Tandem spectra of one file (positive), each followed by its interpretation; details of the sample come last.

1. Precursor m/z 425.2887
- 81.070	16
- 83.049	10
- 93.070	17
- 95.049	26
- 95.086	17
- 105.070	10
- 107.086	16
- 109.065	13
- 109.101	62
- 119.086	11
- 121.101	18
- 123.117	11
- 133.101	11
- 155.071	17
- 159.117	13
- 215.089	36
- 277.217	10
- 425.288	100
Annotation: Low-mass fragments fit 159.117 C12H15+, 155.071 C8H11O3+, 133.101 C10H13+, 123.117 C9H15+, 121.101 C9H13+, 119.086 C9H11+, 109.101 C8H13+, 109.065 C7H9O+, 107.086 C8H11+, 105.070 C8H9+, 95.086 C7H11+, 95.049 C6H7O+, 93.070 C7H9+, 83.049 C5H7O+, 81.070 C6H9+. RT 5.7 min.

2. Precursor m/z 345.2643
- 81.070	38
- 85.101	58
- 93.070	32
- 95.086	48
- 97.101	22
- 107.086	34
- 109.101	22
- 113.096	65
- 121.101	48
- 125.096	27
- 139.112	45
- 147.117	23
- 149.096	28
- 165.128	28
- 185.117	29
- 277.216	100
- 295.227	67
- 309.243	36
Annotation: Tentatively the lipid FA 18:1;O3 methyl ester (C19H36O5, [M+H]+). RT 5.6 min.
Fragment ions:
81.070 C6H9+
85.101 C6H13+
93.070 C7H9+
95.086 C7H11+
97.101 C7H13+
107.086 C8H11+
109.101 C8H13+
113.096 C7H13O+
121.101 C9H13+
125.096 C8H13O+
139.112 C9H15O+
147.117 C11H15+
149.096 C10H13O+
165.128 C11H17O+
185.117 C10H17O3+
277.216 C18H29O2+
295.227 C18H31O3+
309.243 C19H33O3+

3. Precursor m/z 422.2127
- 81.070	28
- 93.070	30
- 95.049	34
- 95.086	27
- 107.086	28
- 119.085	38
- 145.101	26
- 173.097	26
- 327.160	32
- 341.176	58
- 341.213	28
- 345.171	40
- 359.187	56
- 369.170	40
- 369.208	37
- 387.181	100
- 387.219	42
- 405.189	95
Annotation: Low-mass fragments fit 145.101 C11H13+, 119.085 C9H11+, 107.086 C8H11+, 95.086 C7H11+, 95.049 C6H7O+, 93.070 C7H9+, 81.070 C6H9+. RT 5.1 min.

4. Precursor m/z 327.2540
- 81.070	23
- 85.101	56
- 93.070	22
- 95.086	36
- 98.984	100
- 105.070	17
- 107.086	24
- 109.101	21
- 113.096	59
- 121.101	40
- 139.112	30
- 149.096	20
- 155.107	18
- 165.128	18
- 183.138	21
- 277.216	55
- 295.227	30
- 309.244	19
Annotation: C19H35O4+; most likely C19H34O4 as [M+H]+. No structure assigned. RT 5.6 min.
Fragment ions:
81.070 C6H9+
85.101 C6H13+
93.070 C7H9+
95.086 C7H11+
105.070 C8H9+
107.086 C8H11+
109.101 C8H13+
113.096 C7H13O+
121.101 C9H13+
139.112 C9H15O+
149.096 C10H13O+
155.107 C9H15O2+
165.128 C11H17O+
183.138 C11H19O2+
277.216 C18H29O2+
295.227 C18H31O3+
309.244 C19H33O3+

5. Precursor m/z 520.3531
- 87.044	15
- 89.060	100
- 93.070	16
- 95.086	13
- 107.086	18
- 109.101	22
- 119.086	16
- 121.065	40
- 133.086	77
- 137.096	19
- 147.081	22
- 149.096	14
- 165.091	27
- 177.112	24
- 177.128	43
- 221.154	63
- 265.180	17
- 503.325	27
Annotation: Low-mass fragments fit 149.096 C10H13O+, 137.096 C9H13O+, 133.086 C6H13O3+, 121.065 C8H9O+, 119.086 C9H11+, 109.101 C8H13+, 107.086 C8H11+, 95.086 C7H11+, 93.070 C7H9+, 89.060 C4H9O2+, 87.044 C4H7O2+. Often a marker: 133.086 (polyethylene glycol unit), 89.060 (polyethylene glycol unit); isomers are possible. RT 5.5 min.

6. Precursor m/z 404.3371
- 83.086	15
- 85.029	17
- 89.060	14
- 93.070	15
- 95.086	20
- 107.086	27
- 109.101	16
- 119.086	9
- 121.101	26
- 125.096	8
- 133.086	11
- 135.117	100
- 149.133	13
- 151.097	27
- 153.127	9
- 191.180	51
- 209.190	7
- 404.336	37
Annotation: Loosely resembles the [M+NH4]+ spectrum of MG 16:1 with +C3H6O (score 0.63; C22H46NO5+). Candidate ion formulas, none certain: C22H46NO5+ 0.84. Under C22H46NO5+: fragments: 209.190 C14H25O+, 191.180 C14H23+, 153.127 C10H17O+, 151.097 C6H15O4+, 149.133 C11H17+, 135.117 C10H15+, 125.096 C8H13O+, 121.101 C9H13+, 119.086 C9H11+, 109.101 C8H13+, 107.086 C8H11+, 95.086 C7H11+, 93.070 C7H9+, 85.029 C4H5O2+, 83.086 C6H11+. RT 5.7 min.

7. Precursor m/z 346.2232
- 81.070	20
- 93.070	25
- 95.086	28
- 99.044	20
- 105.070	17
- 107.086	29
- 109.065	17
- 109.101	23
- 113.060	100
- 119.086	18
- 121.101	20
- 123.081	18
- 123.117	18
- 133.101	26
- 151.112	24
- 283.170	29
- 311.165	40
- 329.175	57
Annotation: Ion formula probably C17H32NO6+. The call may need more than this one scan. RT 5.6 min.
Fragment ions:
81.070 C6H9+
93.070 C7H9+
95.086 C7H11+
99.044 C5H7O2+
105.070 C8H9+
107.086 C8H11+
109.065 C7H9O+
109.101 C8H13+
113.060 C6H9O2+
119.086 C9H11+
121.101 C9H13+
123.081 C8H11O+
123.117 C9H15+
133.101 C10H13+
151.112 C10H15O+

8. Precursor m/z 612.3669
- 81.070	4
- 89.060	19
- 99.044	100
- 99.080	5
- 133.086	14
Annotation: Candidate ion formulas, none certain: C32H55NO8P+ 0.76. Under C32H55NO8P+: fragments: 99.080 C6H11O+, 99.044 C5H7O2+, 81.070 C6H9+. RT 5.3 min.

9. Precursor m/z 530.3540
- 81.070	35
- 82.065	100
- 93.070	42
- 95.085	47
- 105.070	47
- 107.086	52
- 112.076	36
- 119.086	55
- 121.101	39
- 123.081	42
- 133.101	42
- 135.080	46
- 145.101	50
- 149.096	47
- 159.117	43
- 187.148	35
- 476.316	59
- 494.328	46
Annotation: Low-mass fragments fit 159.117 C12H15+, 149.096 C10H13O+, 145.101 C11H13+, 135.080 C9H11O+, 133.101 C10H13+, 123.081 C8H11O+, 121.101 C9H13+, 119.086 C9H11+, 112.076 C6H10NO+, 107.086 C8H11+, 105.070 C8H9+, 95.085 C7H11+, 93.070 C7H9+, 82.065 C5H8N+, 81.070 C6H9+. RT 5.4 min.

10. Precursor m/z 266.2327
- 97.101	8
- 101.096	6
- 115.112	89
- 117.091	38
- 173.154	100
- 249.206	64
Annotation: Likely Tri(propylene glycol) butyl ether, CCCCOCC(C)OCC(C)OCC(C)O (C13H28O4, [M+NH4]+). Class: Organooxygen compounds. RT 5.3 min.
Candidates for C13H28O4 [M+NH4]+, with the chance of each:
Tri(propylene glycol) butyl ether, CCCCOCC(C)OCC(C)OCC(C)O, p=0.71
3-[3-(3-butoxypropoxy)propoxy]propan-1-ol, CCCCOCCCOCCCOCCCO, p=0.08
something else, p=0.21
Fragment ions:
97.101 C7H13+
101.096 C6H13O+
115.112 C7H15O+
117.091 C6H13O2+
173.154 C10H21O2+
249.206 C13H29O4+

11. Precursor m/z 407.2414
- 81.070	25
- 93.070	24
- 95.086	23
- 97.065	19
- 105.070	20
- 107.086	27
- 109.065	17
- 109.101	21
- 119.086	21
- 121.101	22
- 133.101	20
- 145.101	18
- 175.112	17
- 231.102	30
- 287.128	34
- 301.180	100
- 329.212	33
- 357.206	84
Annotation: C23H35O6+; most likely C23H34O6 as [M+H]+. No structure assigned. RT 5.7 min.
Fragment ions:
81.070 C6H9+
93.070 C7H9+
95.086 C7H11+
97.065 C6H9O+
105.070 C8H9+
107.086 C8H11+
109.065 C7H9O+
109.101 C8H13+
119.086 C9H11+
121.101 C9H13+
133.101 C10H13+
145.101 C11H13+
175.112 C12H15O+
231.102 C14H15O3+
301.180 C19H25O3+
329.212 C21H29O3+
357.206 C22H29O4+

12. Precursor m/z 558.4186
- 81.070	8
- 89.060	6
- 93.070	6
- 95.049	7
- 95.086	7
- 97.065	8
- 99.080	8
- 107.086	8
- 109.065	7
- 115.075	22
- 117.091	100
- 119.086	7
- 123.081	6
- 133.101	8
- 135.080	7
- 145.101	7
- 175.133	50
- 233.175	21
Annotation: Candidate ion formulas, none certain: C31H60NO5S+ 0.29. Low-mass fragments fit 145.101 C11H13+, 135.080 C9H11O+, 133.101 C10H13+, 123.081 C8H11O+, 119.086 C9H11+, 117.091 C6H13O2+, 115.075 C6H11O2+, 109.065 C7H9O+, 107.086 C8H11+, 97.065 C6H9O+, 95.086 C7H11+, 95.049 C6H7O+, 93.070 C7H9+, 89.060 C4H9O2+, 81.070 C6H9+. RT 5.4 min.

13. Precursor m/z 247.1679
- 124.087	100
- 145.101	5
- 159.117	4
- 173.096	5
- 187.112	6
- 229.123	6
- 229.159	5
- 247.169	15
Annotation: The ion at 124.087 would be the monomer if this is a proton-bound dimer. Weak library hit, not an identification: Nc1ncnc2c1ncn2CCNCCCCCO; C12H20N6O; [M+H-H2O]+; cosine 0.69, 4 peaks. Low-mass fragments fit 124.087 C6H10N3+. RT 5.7 min.

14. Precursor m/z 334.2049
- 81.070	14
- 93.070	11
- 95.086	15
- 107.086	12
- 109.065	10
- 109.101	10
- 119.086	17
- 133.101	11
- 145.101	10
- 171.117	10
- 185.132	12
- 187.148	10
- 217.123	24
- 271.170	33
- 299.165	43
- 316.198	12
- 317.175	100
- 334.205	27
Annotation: Low-mass fragments fit 171.117 C13H15+, 145.101 C11H13+, 133.101 C10H13+, 119.086 C9H11+, 109.101 C8H13+, 109.065 C7H9O+, 107.086 C8H11+, 95.086 C7H11+, 93.070 C7H9+, 81.070 C6H9+. RT 5.6 min.

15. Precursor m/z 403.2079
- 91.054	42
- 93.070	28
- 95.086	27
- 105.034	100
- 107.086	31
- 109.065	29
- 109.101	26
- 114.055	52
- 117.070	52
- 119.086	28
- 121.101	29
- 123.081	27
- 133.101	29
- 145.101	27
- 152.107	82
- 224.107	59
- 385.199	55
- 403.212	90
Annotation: Candidate ion formulas, none certain: C18H31N2O8+ 0.85. The first would be C18H30N2O8 as [M+H]+. Under C18H31N2O8+: fragments: 385.199 C18H29N2O7+, 224.107 C15H14NO+, 152.107 C9H14NO+, 145.101 C11H13+, 133.101 C10H13+, 123.081 C8H11O+, 121.101 C9H13+, 119.086 C9H11+, 117.070 C9H9+, 114.055 C5H8NO2+, 109.101 C8H13+, 109.065 C7H9O+, 107.086 C8H11+, 105.034 C7H5O+, 95.086 C7H11+, 93.070 C7H9+, 91.054 C7H7+. Precursor loses H2O to 385.199. RT 5.3 min.

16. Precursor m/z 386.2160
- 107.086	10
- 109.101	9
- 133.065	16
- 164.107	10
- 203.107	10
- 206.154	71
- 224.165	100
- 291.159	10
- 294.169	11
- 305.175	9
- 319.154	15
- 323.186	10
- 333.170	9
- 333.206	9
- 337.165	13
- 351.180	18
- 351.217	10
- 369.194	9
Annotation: C19H32NO7+; most likely C19H31NO7 as [M+H]+. No structure assigned. RT 5.1 min.
Fragment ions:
107.086 C8H11+
109.101 C8H13+
133.065 C9H9O+
164.107 C10H14NO+
203.107 C13H15O2+
206.154 C13H20NO+
224.165 C13H22NO2+
291.159 C17H23O4+
294.169 C16H24NO4+
305.175 C18H25O4+
319.154 C18H23O5+
323.186 C18H27O5+
333.170 C19H25O5+
337.165 C18H25O6+
351.180 C19H27O6+

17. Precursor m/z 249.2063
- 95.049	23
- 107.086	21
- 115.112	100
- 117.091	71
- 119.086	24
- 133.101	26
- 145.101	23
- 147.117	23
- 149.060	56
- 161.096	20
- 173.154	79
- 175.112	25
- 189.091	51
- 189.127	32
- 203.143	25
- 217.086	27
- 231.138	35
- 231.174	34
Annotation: C13H29O4+; most likely C13H28O4 as [M+H]+. No structure assigned. RT 5.4 min.

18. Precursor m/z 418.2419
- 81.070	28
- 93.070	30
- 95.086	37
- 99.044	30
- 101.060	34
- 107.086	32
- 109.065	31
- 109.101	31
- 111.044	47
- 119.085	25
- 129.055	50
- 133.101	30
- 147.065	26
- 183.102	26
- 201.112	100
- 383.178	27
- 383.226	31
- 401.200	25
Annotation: Ion formula probably C20H36NO8+. This scan alone may not settle the call. RT 5.5 min.
Fragment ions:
81.070 C6H9+
93.070 C7H9+
95.086 C7H11+
99.044 C5H7O2+
101.060 C5H9O2+
107.086 C8H11+
109.065 C7H9O+
109.101 C8H13+
111.044 C6H7O2+
119.085 C9H11+
129.055 C6H9O3+
133.101 C10H13+
147.065 C6H11O4+
183.102 C10H15O3+
201.112 C10H17O4+

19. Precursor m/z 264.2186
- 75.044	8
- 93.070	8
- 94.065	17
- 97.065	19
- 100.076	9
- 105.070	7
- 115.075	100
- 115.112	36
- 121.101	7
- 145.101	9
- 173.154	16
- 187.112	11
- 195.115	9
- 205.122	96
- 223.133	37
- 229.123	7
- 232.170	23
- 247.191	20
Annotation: Low-mass fragments fit 173.154 C10H21O2+, 115.112 C7H15O+, 75.044 C3H7O2+. RT 5.5 min.

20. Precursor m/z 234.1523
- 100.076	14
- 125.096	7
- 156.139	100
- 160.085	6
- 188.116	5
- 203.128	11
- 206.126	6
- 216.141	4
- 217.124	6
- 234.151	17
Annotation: Ion formula probably C11H24NO2S+. The call may need more than this one scan. RT 5.6 min.
Fragment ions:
125.096 C8H13O+
156.139 C9H18NO+
234.151 C11H24NO2S+ precursor

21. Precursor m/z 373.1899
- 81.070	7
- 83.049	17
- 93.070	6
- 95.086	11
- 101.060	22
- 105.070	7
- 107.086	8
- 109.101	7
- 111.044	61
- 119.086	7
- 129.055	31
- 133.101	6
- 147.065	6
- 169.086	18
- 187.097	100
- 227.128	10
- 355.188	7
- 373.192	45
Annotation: The ion at 187.097 would be the monomer if this is a proton-bound dimer. Low-mass fragments fit 133.101 C10H13+, 129.055 C6H9O3+, 119.086 C9H11+, 111.044 C6H7O2+, 109.101 C8H13+, 107.086 C8H11+, 105.070 C8H9+, 101.060 C5H9O2+, 95.086 C7H11+, 93.070 C7H9+, 83.049 C5H7O+, 81.070 C6H9+. RT 5.5 min.

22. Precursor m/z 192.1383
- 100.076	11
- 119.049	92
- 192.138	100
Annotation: Likely DEET, CCN(CC)C(=O)c1cccc(C)c1 (C12H17NO, [M+H]+). Class: Benzene and substituted derivatives. RT 5.1 min.
Candidates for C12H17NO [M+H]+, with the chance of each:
DEET, CCN(CC)C(=O)c1cccc(C)c1, p=0.82
something else, p=0.18
Fragment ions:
100.076 C5H10NO+
119.049 C8H7O+
192.138 C12H18NO+ precursor

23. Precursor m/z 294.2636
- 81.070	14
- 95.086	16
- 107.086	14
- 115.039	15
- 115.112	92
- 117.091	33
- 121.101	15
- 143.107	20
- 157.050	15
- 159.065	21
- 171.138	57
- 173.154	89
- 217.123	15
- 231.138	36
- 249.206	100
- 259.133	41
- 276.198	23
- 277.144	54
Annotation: C15H36NO4+; most likely C15H32O4 as [M+NH4]+. No structure assigned. RT 5.3 min.

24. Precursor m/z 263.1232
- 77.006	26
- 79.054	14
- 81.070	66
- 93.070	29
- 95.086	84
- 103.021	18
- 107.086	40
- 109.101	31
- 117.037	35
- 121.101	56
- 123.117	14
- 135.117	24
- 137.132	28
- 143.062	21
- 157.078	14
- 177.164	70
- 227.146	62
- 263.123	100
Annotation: Ion formula probably C13H24ClOS+. RT 5.4 min.
Fragment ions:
77.006 C2H5OS+
79.054 C6H7+
81.070 C6H9+
93.070 C7H9+
95.086 C7H11+
103.021 C4H7OS+
107.086 C8H11+
109.101 C8H13+
117.037 C5H9OS+
121.101 C9H13+
123.117 C9H15+
135.117 C10H15+
137.132 C10H17+
143.062 C8H12Cl+
157.078 C9H14Cl+
177.164 C13H21+
227.146 C13H23OS+
263.123 C13H24ClOS+ precursor

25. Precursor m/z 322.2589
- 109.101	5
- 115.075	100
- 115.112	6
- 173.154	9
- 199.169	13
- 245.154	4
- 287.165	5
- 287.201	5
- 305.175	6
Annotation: C16H36NO5+; most likely C16H32O5 as [M+NH4]+. No structure assigned. RT 5.7 min.
Fragment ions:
109.101 C8H13+
115.075 C6H11O2+
115.112 C7H15O+
173.154 C10H21O2+

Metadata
Source given for the study: environmental samples
MS platform: Q Exactive
Study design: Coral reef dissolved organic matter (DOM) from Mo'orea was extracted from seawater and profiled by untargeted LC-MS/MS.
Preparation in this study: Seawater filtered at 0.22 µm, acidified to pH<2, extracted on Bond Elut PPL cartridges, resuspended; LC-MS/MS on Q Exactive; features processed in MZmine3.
Method: Q Exactive LC-MS/MS, PPL extract
Material: seawater DOM (PPL extract)
Setting: coral reef, Mo'orea
Dataset: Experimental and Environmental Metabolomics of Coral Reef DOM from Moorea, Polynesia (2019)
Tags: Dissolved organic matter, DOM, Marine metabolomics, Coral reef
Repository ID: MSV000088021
